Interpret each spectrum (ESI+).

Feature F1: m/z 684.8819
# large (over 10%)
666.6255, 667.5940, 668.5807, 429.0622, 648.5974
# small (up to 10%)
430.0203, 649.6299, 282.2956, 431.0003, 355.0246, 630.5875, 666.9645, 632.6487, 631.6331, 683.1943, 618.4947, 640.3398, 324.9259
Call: Reads as inorganic or metal-containing ion. Estimated probability 0.65. RT = 1067 s

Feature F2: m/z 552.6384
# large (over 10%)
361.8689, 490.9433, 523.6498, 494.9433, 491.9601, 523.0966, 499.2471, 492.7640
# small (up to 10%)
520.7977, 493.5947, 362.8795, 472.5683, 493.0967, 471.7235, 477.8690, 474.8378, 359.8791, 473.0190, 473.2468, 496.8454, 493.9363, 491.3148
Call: Reads as inorganic or metal-containing ion. Estimated probability 0.65. RT = 1132 s

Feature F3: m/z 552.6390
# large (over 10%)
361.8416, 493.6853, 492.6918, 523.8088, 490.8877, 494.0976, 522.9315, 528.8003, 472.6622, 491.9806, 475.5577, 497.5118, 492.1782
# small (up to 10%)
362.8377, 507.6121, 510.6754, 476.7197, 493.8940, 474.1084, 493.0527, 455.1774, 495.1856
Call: Reads as inorganic or metal-containing ion. Estimated probability 0.65. RT = 1141 s

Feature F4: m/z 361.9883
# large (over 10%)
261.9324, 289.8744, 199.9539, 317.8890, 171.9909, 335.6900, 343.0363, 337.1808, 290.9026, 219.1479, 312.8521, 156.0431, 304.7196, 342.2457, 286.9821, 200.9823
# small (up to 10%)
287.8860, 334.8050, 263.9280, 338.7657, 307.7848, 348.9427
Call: Reads as inorganic or metal-containing ion. Estimated probability 0.65. RT = 1109 s

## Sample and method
Source: Fungi
MS platform: amaZon X
Preparation in this study: Crude extracts of fungal strains in pure culture analysed by UPLC-ESI-MS/MS on an amaZon X ion trap.
Method: UPLC-ESI-MS/MS, amaZon X
Material: crude extract of pure fungal culture
Setting: root endosphere isolate
Dataset: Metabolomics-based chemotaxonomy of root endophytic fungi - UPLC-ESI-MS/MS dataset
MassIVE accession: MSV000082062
